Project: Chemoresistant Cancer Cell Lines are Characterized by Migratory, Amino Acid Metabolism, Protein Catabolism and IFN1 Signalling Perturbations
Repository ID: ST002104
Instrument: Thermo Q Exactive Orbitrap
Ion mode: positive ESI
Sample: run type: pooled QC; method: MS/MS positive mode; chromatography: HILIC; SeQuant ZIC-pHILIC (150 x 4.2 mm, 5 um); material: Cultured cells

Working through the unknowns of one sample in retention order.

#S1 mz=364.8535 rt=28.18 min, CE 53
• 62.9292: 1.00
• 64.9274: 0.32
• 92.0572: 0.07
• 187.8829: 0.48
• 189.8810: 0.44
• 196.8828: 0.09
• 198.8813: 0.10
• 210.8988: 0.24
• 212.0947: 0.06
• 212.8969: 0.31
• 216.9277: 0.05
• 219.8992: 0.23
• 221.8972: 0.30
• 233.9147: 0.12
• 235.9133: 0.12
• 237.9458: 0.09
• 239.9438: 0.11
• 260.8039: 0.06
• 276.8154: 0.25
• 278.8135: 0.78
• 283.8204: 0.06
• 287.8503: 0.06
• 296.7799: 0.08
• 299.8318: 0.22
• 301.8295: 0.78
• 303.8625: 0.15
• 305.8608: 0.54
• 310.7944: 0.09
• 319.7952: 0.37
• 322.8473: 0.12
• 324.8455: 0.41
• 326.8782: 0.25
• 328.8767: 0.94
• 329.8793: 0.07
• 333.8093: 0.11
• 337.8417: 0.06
Reads as inorganic or metal-containing ion. Confidence 0.80.

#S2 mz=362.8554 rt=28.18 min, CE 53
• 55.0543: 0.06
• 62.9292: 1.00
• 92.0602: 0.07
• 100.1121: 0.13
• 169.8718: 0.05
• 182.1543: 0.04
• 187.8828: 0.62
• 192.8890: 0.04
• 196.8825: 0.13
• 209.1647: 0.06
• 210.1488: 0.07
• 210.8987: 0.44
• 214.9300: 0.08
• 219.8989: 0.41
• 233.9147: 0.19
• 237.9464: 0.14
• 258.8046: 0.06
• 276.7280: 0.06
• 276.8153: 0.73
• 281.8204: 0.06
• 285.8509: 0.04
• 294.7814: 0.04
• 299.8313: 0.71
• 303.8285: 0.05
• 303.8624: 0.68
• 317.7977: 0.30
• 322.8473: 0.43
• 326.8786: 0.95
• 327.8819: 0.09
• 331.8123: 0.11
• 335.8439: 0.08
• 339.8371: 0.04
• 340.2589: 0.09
Reads as inorganic or metal-containing ion. Confidence 0.80.

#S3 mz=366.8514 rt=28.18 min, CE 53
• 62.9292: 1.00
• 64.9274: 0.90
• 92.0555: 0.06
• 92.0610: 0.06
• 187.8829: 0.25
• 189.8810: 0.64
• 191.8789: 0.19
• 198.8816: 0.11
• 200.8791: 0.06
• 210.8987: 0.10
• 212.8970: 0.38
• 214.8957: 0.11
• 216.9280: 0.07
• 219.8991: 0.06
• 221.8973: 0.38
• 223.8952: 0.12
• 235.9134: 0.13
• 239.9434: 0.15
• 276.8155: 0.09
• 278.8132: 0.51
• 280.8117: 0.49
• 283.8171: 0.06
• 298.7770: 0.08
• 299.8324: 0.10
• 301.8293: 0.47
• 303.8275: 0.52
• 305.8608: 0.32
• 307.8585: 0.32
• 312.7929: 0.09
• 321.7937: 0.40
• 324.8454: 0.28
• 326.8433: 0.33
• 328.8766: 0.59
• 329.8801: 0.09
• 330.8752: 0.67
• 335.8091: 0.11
Reads as inorganic or metal-containing ion. Confidence 0.80.

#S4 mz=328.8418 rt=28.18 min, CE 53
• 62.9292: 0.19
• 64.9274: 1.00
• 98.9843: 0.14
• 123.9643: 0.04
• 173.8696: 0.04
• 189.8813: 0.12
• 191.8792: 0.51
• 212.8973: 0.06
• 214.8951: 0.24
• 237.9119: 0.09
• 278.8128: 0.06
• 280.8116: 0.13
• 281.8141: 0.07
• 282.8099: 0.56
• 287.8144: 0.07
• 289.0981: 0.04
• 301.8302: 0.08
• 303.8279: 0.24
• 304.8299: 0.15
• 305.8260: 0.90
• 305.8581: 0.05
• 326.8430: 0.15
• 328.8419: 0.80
Reads as inorganic or metal-containing ion. Confidence 0.80.

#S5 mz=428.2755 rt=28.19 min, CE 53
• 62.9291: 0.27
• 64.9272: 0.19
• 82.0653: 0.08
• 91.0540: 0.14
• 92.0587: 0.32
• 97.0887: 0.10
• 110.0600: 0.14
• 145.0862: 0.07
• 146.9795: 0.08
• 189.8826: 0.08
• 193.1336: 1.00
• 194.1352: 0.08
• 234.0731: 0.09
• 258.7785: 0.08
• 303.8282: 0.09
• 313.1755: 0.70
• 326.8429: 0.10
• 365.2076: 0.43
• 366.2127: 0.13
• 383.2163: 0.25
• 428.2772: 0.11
Tentative formulas, best first: C21H38N3O6+ (score 0.35, explains 51%). By mass alone: 145.0862 C7H13O3+, 110.0600 C6H8NO+, 91.0540 C7H7+, 82.0653 C5H8N+.

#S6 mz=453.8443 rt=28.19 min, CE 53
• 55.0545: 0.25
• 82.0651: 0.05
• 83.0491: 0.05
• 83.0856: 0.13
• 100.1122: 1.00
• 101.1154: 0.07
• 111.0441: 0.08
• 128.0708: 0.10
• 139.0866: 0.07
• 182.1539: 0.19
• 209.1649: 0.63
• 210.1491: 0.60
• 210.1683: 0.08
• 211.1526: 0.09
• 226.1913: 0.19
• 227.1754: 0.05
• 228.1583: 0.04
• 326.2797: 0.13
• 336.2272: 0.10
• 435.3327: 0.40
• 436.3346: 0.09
By mass alone: 139.0866 C7H11N2O+, 128.0708 C6H10NO2+, 111.0441 C6H7O2+, 100.1122 C6H14N+, 83.0856 C6H11+, 82.0651 C5H8N+, 55.0545 C4H7+. The spectrum may be mixed.

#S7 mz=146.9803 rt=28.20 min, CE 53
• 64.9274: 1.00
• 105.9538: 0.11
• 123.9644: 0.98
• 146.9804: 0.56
Reads as inorganic or metal-containing ion. Confidence 0.80.

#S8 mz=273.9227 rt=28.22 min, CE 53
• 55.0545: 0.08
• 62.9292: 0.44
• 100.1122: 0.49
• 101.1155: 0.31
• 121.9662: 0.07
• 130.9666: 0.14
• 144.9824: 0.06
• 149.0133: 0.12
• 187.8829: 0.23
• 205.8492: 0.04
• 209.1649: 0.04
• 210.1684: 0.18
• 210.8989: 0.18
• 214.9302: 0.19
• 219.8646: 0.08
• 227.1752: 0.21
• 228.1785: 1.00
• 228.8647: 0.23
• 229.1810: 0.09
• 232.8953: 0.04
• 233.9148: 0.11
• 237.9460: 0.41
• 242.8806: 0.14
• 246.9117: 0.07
Reads as inorganic or metal-containing ion. Confidence 0.80.

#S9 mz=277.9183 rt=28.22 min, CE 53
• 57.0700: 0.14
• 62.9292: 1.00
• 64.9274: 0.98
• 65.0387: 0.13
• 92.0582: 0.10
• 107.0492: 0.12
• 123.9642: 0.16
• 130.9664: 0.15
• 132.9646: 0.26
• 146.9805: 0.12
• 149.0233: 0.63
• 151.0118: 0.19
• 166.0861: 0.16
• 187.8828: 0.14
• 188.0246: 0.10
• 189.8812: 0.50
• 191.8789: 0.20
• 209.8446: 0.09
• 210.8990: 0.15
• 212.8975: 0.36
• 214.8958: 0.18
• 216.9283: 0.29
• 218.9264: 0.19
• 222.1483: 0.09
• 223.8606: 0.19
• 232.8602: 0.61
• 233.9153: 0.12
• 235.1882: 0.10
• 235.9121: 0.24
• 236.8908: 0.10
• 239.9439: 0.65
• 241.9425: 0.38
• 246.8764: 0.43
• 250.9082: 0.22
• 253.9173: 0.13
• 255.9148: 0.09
Reads as inorganic or metal-containing ion. Confidence 0.80.

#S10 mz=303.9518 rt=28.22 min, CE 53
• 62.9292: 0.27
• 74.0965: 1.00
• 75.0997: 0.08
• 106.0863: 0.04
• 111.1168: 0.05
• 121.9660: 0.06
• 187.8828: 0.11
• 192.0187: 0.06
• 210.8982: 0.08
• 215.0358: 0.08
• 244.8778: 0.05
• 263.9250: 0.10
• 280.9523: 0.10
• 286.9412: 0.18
By mass alone: 74.0965 C4H12N+.

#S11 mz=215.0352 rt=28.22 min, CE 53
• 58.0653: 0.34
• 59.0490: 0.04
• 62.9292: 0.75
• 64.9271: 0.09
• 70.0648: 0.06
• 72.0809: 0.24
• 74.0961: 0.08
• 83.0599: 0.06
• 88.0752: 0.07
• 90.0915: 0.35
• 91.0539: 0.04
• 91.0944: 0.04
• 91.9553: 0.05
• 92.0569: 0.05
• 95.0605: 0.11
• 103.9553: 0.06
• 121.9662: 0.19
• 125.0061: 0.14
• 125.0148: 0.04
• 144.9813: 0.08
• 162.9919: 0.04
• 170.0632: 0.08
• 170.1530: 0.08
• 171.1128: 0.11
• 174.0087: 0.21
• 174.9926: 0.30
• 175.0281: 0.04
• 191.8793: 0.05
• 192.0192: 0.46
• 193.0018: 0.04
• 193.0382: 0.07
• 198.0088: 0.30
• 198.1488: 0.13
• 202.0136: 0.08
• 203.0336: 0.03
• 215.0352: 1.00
Mass differences fit NH3 to 198.0088. By mass alone: 91.0539 C7H7+, 59.0490 C3H7O+, 58.0653 C3H8N+.

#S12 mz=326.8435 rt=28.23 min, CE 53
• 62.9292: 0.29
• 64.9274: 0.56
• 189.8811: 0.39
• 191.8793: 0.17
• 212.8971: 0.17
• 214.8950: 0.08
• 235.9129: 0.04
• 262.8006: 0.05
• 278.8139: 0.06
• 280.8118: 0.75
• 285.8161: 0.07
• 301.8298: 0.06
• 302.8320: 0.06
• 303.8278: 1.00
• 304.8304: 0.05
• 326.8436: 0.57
Reads as inorganic or metal-containing ion. Confidence 0.80.

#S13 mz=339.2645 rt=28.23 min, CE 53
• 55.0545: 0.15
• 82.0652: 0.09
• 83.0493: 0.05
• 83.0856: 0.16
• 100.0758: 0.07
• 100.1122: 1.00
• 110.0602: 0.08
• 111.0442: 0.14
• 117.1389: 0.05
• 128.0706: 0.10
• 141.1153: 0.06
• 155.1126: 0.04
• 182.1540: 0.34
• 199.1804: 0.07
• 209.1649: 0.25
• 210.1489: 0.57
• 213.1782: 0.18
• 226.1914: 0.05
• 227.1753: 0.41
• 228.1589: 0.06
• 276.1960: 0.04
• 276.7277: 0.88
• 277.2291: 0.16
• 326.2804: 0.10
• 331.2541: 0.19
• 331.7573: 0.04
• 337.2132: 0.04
By mass alone: 128.0706 C6H10NO2+, 117.1389 C6H17N2+, 111.0442 C6H7O2+, 110.0602 C6H8NO+, 100.1122 C6H14N+, 100.0758 C5H10NO+, 83.0856 C6H11+, 83.0493 C5H7O+, 82.0652 C5H8N+, 55.0545 C4H7+.

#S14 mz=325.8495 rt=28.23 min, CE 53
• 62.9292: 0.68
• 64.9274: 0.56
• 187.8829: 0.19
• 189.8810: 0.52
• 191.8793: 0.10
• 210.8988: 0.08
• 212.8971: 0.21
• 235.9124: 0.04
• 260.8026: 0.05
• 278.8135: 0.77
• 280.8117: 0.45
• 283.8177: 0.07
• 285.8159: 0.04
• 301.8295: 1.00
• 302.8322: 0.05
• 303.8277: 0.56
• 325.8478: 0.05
Reads as inorganic or metal-containing ion. Confidence 0.80.

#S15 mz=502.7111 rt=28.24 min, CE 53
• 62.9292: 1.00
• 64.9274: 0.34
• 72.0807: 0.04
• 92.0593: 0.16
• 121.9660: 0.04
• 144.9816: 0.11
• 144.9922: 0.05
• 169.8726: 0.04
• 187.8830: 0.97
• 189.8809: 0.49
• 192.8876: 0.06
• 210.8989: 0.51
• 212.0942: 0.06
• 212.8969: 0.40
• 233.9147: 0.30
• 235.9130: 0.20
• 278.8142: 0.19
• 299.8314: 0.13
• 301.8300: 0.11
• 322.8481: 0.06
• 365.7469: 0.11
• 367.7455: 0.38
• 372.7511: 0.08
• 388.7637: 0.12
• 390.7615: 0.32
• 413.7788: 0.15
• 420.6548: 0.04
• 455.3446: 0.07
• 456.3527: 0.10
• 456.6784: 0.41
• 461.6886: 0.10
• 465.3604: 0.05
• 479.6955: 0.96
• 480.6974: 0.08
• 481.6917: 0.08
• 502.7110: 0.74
Reads as inorganic or metal-containing ion. Confidence 0.80.
